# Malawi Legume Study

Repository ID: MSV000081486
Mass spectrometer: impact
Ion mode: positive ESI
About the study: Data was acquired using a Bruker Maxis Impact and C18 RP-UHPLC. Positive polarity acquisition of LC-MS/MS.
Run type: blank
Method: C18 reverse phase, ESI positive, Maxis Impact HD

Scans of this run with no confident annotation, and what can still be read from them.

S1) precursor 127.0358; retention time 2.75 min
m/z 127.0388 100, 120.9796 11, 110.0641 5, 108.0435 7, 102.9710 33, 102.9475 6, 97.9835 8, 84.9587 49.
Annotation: Likely inorganic or metal-containing ion. Estimated probability 0.80.

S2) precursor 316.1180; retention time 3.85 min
m/z 312.9452 5, 312.9171 7, 274.1803 5, 272.1731 5, 230.0510 5, 225.0125 4, 205.0606 5, 180.9967 6, 150.1342 5, 150.0633 17, 149.0598 100 (C9H9O2+), 141.0932 5, 105.0326 18 (C7H5O+), 88.0377 4.
Annotation: Tentative composition C17H18NO5+. Estimated probability 0.57.

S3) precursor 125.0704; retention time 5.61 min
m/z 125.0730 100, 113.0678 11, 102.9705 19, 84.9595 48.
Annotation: Tentative composition C6H9N2O+. A better scan would help confirm this.

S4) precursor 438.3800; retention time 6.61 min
m/z 422.3614 11, 421.3532 100 (C23H49O6+ (NH3 lost)), 421.2849 12, 332.9743 8, 289.9829 8, 240.1458 9 (C9H22NO6+), 239.1544 18, 233.0215 8, 133.0874 13, 128.9527 12, 116.0710 9, 99.1170 14 (C7H15+), 89.0621 23, 85.1011 14 (C6H13+).
Annotation: Ion C23H52NO6+, likely [M+NH4]+ of C23H48O6; structure open. Class: Organooxygen compounds. A better scan would help confirm this. Estimated probability 0.89.
Ranked candidates for C23H48O6 [M+NH4]+: 2-[2-[2-[2-(2-tridecoxyethoxy)ethoxy]ethoxy]ethoxy]ethanol, CCCCCCCCCCCCCOCCOCCOCCOCCOCCO 34%; CCCCCCCCCCC(C)COCCOCCOCCOCCOCCO (in silico) 3%; none of these 63%

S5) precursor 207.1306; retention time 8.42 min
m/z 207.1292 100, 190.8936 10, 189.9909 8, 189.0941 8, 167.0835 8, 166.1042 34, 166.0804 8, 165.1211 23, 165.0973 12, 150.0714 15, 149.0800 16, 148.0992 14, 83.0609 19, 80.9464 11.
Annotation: Mass differences fit C2H2O to 165.1211. No formula scored well. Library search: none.

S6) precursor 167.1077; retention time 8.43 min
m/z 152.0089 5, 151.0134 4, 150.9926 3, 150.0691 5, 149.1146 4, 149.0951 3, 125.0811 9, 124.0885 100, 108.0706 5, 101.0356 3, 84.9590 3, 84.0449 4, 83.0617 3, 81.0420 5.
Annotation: Tentative composition C10H15O2+. A better scan would help confirm this. Estimated probability 0.62.
Ranked candidates for C10H14O2 [M+H]+: 2-methoxy-4-propylphenol, CCCc1ccc(O)c(OC)c1 12%; 1-(2-methoxy-1-methylcyclohexa-2,5-dien-1-yl)ethanone, COC1=CCC=CC1(C)C(C)=O 3%; none of these 85%

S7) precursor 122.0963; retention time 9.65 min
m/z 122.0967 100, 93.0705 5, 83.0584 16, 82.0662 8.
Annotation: Ion C8H12N+, likely [M+H]+ of C8H11N; structure open.

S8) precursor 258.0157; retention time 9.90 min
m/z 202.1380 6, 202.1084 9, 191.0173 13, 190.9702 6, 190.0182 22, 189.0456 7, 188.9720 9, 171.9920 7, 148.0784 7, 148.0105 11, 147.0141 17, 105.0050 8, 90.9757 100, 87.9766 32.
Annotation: Likely inorganic or metal-containing ion. Estimated probability 0.80.
